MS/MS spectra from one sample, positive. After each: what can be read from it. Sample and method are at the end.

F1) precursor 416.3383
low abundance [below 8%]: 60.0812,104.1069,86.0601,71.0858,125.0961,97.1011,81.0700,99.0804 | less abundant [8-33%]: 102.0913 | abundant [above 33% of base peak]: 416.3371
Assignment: Best ion formula, uncertain: C23H46NO5+. Retention time: 3.4 min.
Peak formulas, by exact mass: 60.0812 C3H10N+ | 71.0858 C5H11+ | 81.0700 C6H9+ | 86.0601 C4H8NO+ | 97.1011 C7H13+ | 99.0804 C6H11O+ | 102.0913 C5H12NO+ | 104.1069 C5H14NO+ | 125.0961 C8H13O+ | 416.3371 C23H46NO5+ precursor

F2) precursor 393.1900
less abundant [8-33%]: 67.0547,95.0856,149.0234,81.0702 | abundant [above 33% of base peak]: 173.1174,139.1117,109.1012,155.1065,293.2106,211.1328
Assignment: Formula candidates: C21H29O7+, score 0.60. Top candidate: [M+H]+ of C21H28O7. Under C21H29O7+: peaks explained: 293.2106 C18H29O3+, 211.1328 C12H19O3+, 173.1174 C9H17O3+, 155.1065 C9H15O2+, 149.0234 C8H5O3+, 139.1117 C9H15O+, 109.1012 C8H13+, 95.0856 C7H11+, 81.0702 C6H9+, 67.0547 C5H7+. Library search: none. Retention time: 3.4 min.

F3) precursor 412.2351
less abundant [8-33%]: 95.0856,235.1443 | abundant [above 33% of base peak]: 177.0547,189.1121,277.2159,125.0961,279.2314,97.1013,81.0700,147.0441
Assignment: Best ion formula, uncertain: C18H38NO7S+. A better scan would help confirm this. Retention time: 3.2 min.
Peak formulas, by exact mass: 81.0700 C6H9+ | 95.0856 C7H11+ | 97.1013 C7H13+ | 125.0961 C8H13O+ | 147.0441 C9H7O2+ | 177.0547 C10H9O3+ | 189.1121 C9H17O4+

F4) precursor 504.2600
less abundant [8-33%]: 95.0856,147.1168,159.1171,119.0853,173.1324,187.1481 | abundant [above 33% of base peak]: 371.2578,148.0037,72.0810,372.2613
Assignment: Ion formula C24H42NO8S+; adduct and structure open. Class: Steroids and steroid derivatives. Retention time: 3.5 min.
Peak formulas, by exact mass: 95.0856 C7H11+ | 119.0853 C9H11+ | 147.1168 C11H15+ | 159.1171 C12H15+ | 173.1324 C13H17+ | 187.1481 C14H19+

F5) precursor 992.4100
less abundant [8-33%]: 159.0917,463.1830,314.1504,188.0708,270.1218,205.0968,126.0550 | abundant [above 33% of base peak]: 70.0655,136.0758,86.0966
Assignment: Likely Legumenin, CC(C)C1NC(=O)C2NC(=O)C(Cc3ccc(O)cc3)NC(=O)C3CCCN3C(=O)C3CC(Oc4ccc(cc4)CC(NC1=O)C(=O)NC(C(C)O)C(=O)NC(C(=O)O)Cc1cn2c2ccccc12)C(=O)N3 or a close isomer (C50H57N9O13, [M+H]+). Retention time: 3.2 min.
Peak formulas, by exact mass: 70.0655 C4H8N+ | 86.0966 C5H12N+ | 126.0550 C6H8NO2+ | 136.0758 C8H10NO+ | 159.0917 C10H11N2+ | 188.0708 C11H10NO2+ | 205.0968 C11H13N2O2+ | 314.1504 C17H20N3O3+
Candidates for C50H57N9O13 [M+H]+, with the chance of each: Legumenin, CC(C)C1NC(=O)C2NC(=O)C(Cc3ccc(O)cc3)NC(=O)C3CCCN3C(=O)C3CC(Oc4ccc(cc4)CC(NC1=O)C(=O)NC(C(C)O)C(=O)NC(C(=O)O)Cc1cn2c2ccccc12)C(=O)N3, p=37% | other, p=63%

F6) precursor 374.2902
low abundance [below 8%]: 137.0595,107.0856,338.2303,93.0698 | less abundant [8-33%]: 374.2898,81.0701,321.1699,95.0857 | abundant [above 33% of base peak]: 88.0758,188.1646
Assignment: Best ion formula, uncertain: C20H40NO5+. A better scan would help confirm this. Retention time: 3.4 min.
Peak formulas, by exact mass: 81.0701 C6H9+ | 88.0758 C4H10NO+ | 93.0698 C7H9+ | 95.0857 C7H11+ | 107.0856 C8H11+ | 137.0595 C8H9O2+ | 188.1646 C10H22NO2+ | 374.2898 C20H40NO5+ precursor

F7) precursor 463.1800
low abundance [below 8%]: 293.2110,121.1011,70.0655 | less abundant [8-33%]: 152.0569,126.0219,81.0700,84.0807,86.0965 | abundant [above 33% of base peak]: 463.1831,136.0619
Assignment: Fragments with one fitting formula: 121.1011 C9H13+, 86.0965 C5H12N+, 84.0807 C5H10N+, 81.0700 C6H9+, 70.0655 C4H8N+. Possible markers: 86.0965 (leucine or isoleucine immonium), 84.0807 (lysine or pipecolate immonium), 70.0655 (proline immonium). No confident formula. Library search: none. Retention time: 3.4 min.

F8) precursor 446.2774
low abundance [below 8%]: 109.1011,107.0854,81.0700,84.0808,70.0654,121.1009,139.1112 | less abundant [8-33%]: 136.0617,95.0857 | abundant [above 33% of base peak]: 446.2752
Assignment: Fragments with one fitting formula: 121.1009 C9H13+, 109.1011 C8H13+, 107.0854 C8H11+, 95.0857 C7H11+, 84.0808 C5H10N+, 81.0700 C6H9+, 70.0654 C4H8N+. Possible markers: 84.0808 (lysine or pipecolate immonium), 70.0654 (proline immonium). No confident formula. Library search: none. Retention time: 3.4 min.

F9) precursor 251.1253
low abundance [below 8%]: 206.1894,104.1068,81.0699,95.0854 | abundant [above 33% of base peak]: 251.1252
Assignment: Ion formula C12H20NaO4+; adduct and structure open. A better scan would help confirm this. Retention time: 3.5 min.

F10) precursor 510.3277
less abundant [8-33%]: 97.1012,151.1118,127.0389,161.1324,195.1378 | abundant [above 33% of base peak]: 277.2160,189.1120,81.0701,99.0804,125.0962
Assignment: Ion C24H48NO10+, likely [M+NH4]+ of C24H44O10; structure open. Retention time: 3.5 min.
Peak formulas, by exact mass: 81.0701 C6H9+ | 97.1012 C7H13+ | 99.0804 C6H11O+ | 125.0962 C8H13O+ | 127.0389 C6H7O3+ | 151.1118 C10H15O+ | 161.1324 C12H17+ | 189.1120 C9H17O4+ | 195.1378 C12H19O2+ | 277.2160 C18H29O2+

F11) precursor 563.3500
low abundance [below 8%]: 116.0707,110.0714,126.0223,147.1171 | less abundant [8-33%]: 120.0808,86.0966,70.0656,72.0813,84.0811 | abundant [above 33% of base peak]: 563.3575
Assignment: Fragments with one fitting formula: 147.1171 C11H15+, 120.0808 C8H10N+, 116.0707 C5H10NO2+, 86.0966 C5H12N+, 84.0811 C5H10N+, 72.0813 C4H10N+, 70.0656 C4H8N+. Possible markers: 120.0808 (phenylalanine immonium), 86.0966 (leucine or isoleucine immonium), 84.0811 (lysine or pipecolate immonium). No confident formula. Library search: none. Retention time: 3.3 min.

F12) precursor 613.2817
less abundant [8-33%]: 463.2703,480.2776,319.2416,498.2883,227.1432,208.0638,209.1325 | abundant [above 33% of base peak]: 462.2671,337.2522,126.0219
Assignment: [M+NH4]+ of C26H45NO10S2; a weak lead is 3-Sulfocholyltaurine, CC(CCC(=O)NCCS(=O)(=O)O)C1CCC2C3C(O)CC4CC(OS(=O)(=O)O)CCC4(C)C3CC(O)C12C or something close to it. Class: Steroids and steroid derivatives. Retention time: 3.1 min.
Peak formulas, by exact mass: 126.0219 C2H8NO3S+ | 208.0638 C7H14NO4S+ | 227.1432 C16H19O+ | 462.2671 C22H40NO9+ | 480.2776 C22H42NO10+ | 498.2883 C23H48NO6S2+
Candidates for C26H45NO10S2 [M+NH4]+, with the chance of each: 3-Sulfocholyltaurine, CC(CCC(=O)NCCS(=O)(=O)O)C1CCC2C3C(O)CC4CC(OS(=O)(=O)O)CCC4(C)C3CC(O)C12C, p=28% | CC(CCC(=O)NCCS(=O)(=O)O)C1CCC2C3C(OS(=O)(=O)O)CC4CC(O)CCC4(C)C3CC(O)C12C, p=14% | CC(CCC(=O)NCCS(=O)(=O)O)C1CCC2C3C(O)CC4CC(O)CCC4(C)C3CC(OS(=O)(=O)O)C12C (in silico), p=3% | other, p=55%

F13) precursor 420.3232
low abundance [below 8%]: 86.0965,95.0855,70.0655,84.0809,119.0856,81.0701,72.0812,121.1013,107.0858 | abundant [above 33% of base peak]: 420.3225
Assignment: Fragments with one fitting formula: 121.1013 C9H13+, 119.0856 C9H11+, 107.0858 C8H11+, 95.0855 C7H11+, 86.0965 C5H12N+, 84.0809 C5H10N+, 81.0701 C6H9+, 72.0812 C4H10N+, 70.0655 C4H8N+. Possible markers: 86.0965 (leucine or isoleucine immonium), 84.0809 (lysine or pipecolate immonium), 70.0655 (proline immonium). No confident formula. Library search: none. Retention time: 3.2 min.

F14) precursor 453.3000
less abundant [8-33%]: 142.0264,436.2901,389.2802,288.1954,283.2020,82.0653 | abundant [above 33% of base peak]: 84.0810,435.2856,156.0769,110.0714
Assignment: Fragments with one fitting formula: 84.0810 C5H10N+, 82.0653 C5H8N+. Possible markers: 84.0810 (lysine or pipecolate immonium). No confident formula. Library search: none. Retention time: 3.2 min.

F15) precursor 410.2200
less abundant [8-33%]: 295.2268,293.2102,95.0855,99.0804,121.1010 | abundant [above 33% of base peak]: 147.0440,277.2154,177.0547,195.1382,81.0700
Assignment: Fragments with one fitting formula: 121.1010 C9H13+, 95.0855 C7H11+, 81.0700 C6H9+. Formula candidates: C21H32NO7+, score 0.17. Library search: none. Retention time: 3.4 min.

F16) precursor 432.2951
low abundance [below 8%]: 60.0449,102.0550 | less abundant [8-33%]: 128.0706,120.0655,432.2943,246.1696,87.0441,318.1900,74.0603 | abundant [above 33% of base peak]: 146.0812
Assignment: Formula candidates: C22H42NO7+, score 0.53. Under C22H42NO7+: peaks explained: 318.1900 C15H28NO6+, 246.1696 C12H24NO4+, 146.0812 C6H12NO3+, 128.0706 C6H10NO2+, 120.0655 C4H10NO3+, 102.0550 C4H8NO2+, 87.0441 C4H7O2+, 74.0603 C3H8NO+, 60.0449 C2H6NO+. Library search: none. Retention time: 3.3 min.

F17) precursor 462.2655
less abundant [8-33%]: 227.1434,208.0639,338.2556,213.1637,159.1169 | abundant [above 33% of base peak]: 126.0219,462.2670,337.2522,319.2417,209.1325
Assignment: Best ion formula, uncertain: C26H40NO4S+. Retention time: 3.1 min.
Peak formulas, by exact mass: 126.0219 C2H8NO3S+ | 159.1169 C12H15+ | 208.0639 C7H14NO4S+ | 209.1325 C16H17+ | 213.1637 C16H21+ | 227.1434 C16H19O+ | 319.2417 C24H31+ | 337.2522 C24H33O+ | 462.2670 C26H40NO4S+ precursor

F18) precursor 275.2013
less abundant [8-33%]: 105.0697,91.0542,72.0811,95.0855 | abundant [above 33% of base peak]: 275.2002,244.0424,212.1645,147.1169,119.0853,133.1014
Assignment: Fragments with one fitting formula: 147.1169 C11H15+, 133.1014 C10H13+, 119.0853 C9H11+, 105.0697 C8H9+, 95.0855 C7H11+, 91.0542 C7H7+, 72.0811 C4H10N+. Possible markers: 91.0542 (benzyl or tropylium). No confident formula. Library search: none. Retention time: 3.4 min.

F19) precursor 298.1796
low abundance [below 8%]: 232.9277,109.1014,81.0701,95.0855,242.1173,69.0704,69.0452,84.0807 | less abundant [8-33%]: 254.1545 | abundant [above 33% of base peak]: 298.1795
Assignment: Best ion formula, uncertain: C19H24NO2+. Retention time: 3.4 min.
Peak formulas, by exact mass: 69.0704 C5H9+ | 81.0701 C6H9+ | 84.0807 C5H10N+ | 95.0855 C7H11+ | 109.1014 C8H13+ | 242.1173 C15H16NO2+ | 254.1545 C17H20NO+ | 298.1795 C19H24NO2+ precursor

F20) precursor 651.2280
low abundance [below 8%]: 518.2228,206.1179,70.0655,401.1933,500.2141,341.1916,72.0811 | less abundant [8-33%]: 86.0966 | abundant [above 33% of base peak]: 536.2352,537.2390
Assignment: Fragments with one fitting formula: 86.0966 C5H12N+, 70.0655 C4H8N+. No confident formula. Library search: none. Retention time: 3.1 min.

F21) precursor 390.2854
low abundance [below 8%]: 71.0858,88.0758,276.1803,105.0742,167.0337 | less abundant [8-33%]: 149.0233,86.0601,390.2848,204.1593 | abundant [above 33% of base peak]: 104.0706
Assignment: Formula candidates: C20H40NO6+, score 0.90. Top candidate: [M+H]+ of C20H39NO6. Under C20H40NO6+: main product ions: 276.1803 C13H26NO5+, 204.1593 C10H22NO3+, 149.0233 C8H5O3+, 104.0706 C4H10NO2+, 88.0758 C4H10NO+, 86.0601 C4H8NO+, 71.0858 C5H11+. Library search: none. Retention time: 3.1 min.

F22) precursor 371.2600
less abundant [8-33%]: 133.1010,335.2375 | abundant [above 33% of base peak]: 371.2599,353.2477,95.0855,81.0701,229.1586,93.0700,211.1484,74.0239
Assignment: Precursor loses 2 H2O to 335.2375. Fragments with one fitting formula: 133.1010 C10H13+, 95.0855 C7H11+, 93.0700 C7H9+, 81.0701 C6H9+, 74.0239 C2H4NO2+. No confident formula. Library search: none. Retention time: 3.5 min.

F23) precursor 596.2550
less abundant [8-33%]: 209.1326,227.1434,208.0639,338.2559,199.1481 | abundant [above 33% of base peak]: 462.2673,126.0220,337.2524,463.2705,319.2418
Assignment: [M+H]+ of C26H45NO10S2; a weak lead is 3-Sulfocholyltaurine, CC(CCC(=O)NCCS(=O)(=O)O)C1CCC2C3C(O)CC4CC(OS(=O)(=O)O)CCC4(C)C3CC(O)C12C or something close to it. Class: Steroids and steroid derivatives. Retention time: 3.2 min.
Peak formulas, by exact mass: 126.0220 C2H8NO3S+ | 199.1481 C15H19+ | 208.0639 C7H14NO4S+ | 209.1326 C16H17+ | 227.1434 C16H19O+ | 319.2418 C24H31+ | 337.2524 C24H33O+
Candidates for C26H45NO10S2 [M+H]+, with the chance of each: 3-Sulfocholyltaurine, CC(CCC(=O)NCCS(=O)(=O)O)C1CCC2C3C(O)CC4CC(OS(=O)(=O)O)CCC4(C)C3CC(O)C12C, p=40% | CC(CCC(=O)NCCS(=O)(=O)O)C1CCC2C3C(OS(=O)(=O)O)CC4CC(O)CCC4(C)C3CC(O)C12C, p=13% | CC(CCC(=O)NCCS(=O)(=O)O)C1CCC2C3C(OS(=O)(=O)O)C(O)C4CC(O)CCC4(C)C3CCC12C, p=6% | other, p=41%

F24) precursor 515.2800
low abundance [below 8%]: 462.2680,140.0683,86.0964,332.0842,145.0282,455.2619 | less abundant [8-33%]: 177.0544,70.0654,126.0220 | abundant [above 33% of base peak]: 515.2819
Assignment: Precursor loses C2H4O2 to 455.2619. Fragments with one fitting formula: 86.0964 C5H12N+, 70.0654 C4H8N+. Possible markers: 86.0964 (leucine or isoleucine immonium), 70.0654 (proline immonium). No confident formula. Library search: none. Retention time: 3.4 min.

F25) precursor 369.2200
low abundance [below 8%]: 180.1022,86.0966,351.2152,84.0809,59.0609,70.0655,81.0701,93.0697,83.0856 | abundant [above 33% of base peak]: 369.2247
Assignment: Fragments with one fitting formula: 93.0697 C7H9+, 86.0966 C5H12N+, 84.0809 C5H10N+, 83.0856 C6H11+, 81.0701 C6H9+, 70.0655 C4H8N+, 59.0609 C2H7N2+. Possible markers: 86.0966 (leucine or isoleucine immonium), 84.0809 (lysine or pipecolate immonium), 70.0655 (proline immonium). No confident formula. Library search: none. Retention time: 3.1 min.

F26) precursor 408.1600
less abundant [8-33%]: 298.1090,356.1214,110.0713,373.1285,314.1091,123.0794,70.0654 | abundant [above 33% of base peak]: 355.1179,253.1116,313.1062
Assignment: Fragments with one fitting formula: 70.0654 C4H8N+. No confident formula. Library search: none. Retention time: 3.0 min.

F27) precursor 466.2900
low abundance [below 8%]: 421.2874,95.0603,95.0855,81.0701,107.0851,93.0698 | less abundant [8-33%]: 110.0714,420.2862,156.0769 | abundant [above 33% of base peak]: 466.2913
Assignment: Best ion formula, uncertain: C24H40N3O6+. Retention time: 3.3 min.
Peak formulas, by exact mass: 81.0701 C6H9+ | 93.0698 C7H9+ | 95.0603 C5H7N2+ | 95.0855 C7H11+ | 107.0851 C8H11+ | 110.0714 C5H8N3+ | 156.0769 C6H10N3O2+ | 420.2862 C23H38N3O4+ | 466.2913 C24H40N3O6+ precursor

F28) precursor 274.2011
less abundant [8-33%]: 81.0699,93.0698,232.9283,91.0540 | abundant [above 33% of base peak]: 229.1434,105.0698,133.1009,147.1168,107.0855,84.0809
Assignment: Ion formula C14H28NO4+; adduct and structure open. A better scan would help confirm this. Retention time: 3.5 min.
Peak formulas, by exact mass: 81.0699 C6H9+ | 91.0540 C7H7+ | 93.0698 C7H9+ | 105.0698 C8H9+ | 107.0855 C8H11+ | 133.1009 C10H13+ | 147.1168 C11H15+ | 229.1434 C12H21O4+

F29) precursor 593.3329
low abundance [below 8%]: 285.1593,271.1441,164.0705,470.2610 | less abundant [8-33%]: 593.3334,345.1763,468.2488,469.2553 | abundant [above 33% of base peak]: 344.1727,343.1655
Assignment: Ion C33H45N4O6+, likely [M+H]+ of C33H44N4O6; structure open. Class: Tetrapyrroles and derivatives. Retention time: 3.2 min.
Peak formulas, by exact mass: 285.1593 C17H21N2O2+ | 343.1655 C19H23N2O4+ | 344.1727 C19H24N2O4+• | 468.2488 C26H34N3O5+ | 469.2553 C28H37O6+ | 593.3334 C33H45N4O6+ precursor
Candidates for C33H44N4O6 [M+H]+, with the chance of each: CCC1=C(C)C(Cc2[nH]c(C=C3N=C(CC4NC(=O)C(C)C4CC)C(C)=C3CCC(=O)O)c(CCC(=O)O)c2C)NC1=O (in silico), p=16% | other, p=84%

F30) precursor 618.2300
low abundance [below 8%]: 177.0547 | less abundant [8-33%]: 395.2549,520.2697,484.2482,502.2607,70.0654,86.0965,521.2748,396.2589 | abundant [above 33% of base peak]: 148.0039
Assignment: Fragments with one fitting formula: 86.0965 C5H12N+, 70.0654 C4H8N+. No confident formula. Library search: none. Retention time: 3.2 min.

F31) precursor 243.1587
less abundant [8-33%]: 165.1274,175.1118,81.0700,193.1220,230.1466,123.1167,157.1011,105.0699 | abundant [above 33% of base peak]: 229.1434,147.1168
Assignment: Tentatively the lipid FA 12:2;O2 methyl ester (C13H22O4, [M+H]+). Retention time: 3.5 min.
Peak formulas, by exact mass: 81.0700 C6H9+ | 105.0699 C8H9+ | 123.1167 C9H15+ | 147.1168 C11H15+ | 157.1011 C12H13+ | 165.1274 C11H17O+ | 175.1118 C12H15O+ | 193.1220 C12H17O2+ | 229.1434 C12H21O4+

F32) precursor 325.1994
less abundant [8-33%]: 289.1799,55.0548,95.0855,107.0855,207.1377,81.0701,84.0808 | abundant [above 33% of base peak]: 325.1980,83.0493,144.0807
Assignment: Precursor loses 2 H2O to 289.1799. Fragments with one fitting formula: 144.0807 C10H10N+, 107.0855 C8H11+, 95.0855 C7H11+, 84.0808 C5H10N+, 81.0701 C6H9+, 55.0548 C4H7+. Possible markers: 84.0808 (lysine or pipecolate immonium). No confident formula. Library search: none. Retention time: 3.3 min.

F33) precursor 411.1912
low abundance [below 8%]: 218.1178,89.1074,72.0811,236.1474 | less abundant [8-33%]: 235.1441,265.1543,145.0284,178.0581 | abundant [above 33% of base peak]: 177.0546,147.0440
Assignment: [M+H]+ of C23H26N2O5, probably COc1cc(C=CC(=O)NCCCCNC(=O)C=Cc2ccc(O)cc2)ccc1O. Class: Cinnamic acids and derivatives. Retention time: 3.1 min.
Peak formulas, by exact mass: 72.0811 C4H10N+ | 89.1074 C4H13N2+ | 145.0284 C9H5O2+ | 147.0440 C9H7O2+ coumaroyl acylium | 177.0546 C10H9O3+ feruloyl acylium | 218.1178 C13H16NO2+ (piece *CCCCNC(=O)C=Cc1ccc(O)cc1) | 235.1441 C13H19N2O2+ (piece *NCCCCNC(=O)C=Cc1ccc(O)cc1) | 265.1543 C14H21N2O3+
Candidates for C23H26N2O5 [M+H]+, with the chance of each: COc1cc(C=CC(=O)NCCCCNC(=O)C=Cc2ccc(O)cc2)ccc1O, p=71% | Coumaroyl feruloylputrescine, COc1cc(C=CC(=O)N(CCCCN)C(=O)C=Cc2ccc(O)cc2)ccc1O, p=4% | other, p=25%

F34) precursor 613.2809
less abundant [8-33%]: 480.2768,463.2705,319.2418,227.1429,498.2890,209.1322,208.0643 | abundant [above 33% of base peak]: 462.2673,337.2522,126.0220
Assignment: [M+NH4]+ of C26H45NO10S2; a weak lead is 3-Sulfocholyltaurine, CC(CCC(=O)NCCS(=O)(=O)O)C1CCC2C3C(O)CC4CC(OS(=O)(=O)O)CCC4(C)C3CC(O)C12C or something close to it. Class: Steroids and steroid derivatives. Retention time: 3.5 min.
Peak formulas, by exact mass: 126.0220 C2H8NO3S+ | 208.0643 C7H14NO4S+ | 227.1429 C16H19O+ | 498.2890 C23H48NO6S2+
Candidates for C26H45NO10S2 [M+NH4]+, with the chance of each: 3-Sulfocholyltaurine, CC(CCC(=O)NCCS(=O)(=O)O)C1CCC2C3C(O)CC4CC(OS(=O)(=O)O)CCC4(C)C3CC(O)C12C, p=28% | CC(CCC(=O)NCCS(=O)(=O)O)C1CCC2C3C(OS(=O)(=O)O)CC4CC(O)CCC4(C)C3CC(O)C12C, p=14% | CC(CCC(=O)NCCS(=O)(=O)O)C1CCC2C3C(O)CC4CC(O)CCC4(C)C3CC(OS(=O)(=O)O)C12C (in silico), p=3% | other, p=55%

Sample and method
Organism: Mus musculus
Acquired on: Q Exactive
Preparation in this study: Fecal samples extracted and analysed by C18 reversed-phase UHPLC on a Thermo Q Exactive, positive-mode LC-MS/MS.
Strain: C57BL/6N
Medium: regular chow diet
Time: before sleep disruption
Latitude and longitude as deposited: 42.06 N, 87.67 W
Material: feces
Treatment: control (no sleep disruption)
Method: C18 RP UHPLC, Q Exactive, positive mode
Study: ONR MouseStudy
Tags: Sleep Disruption
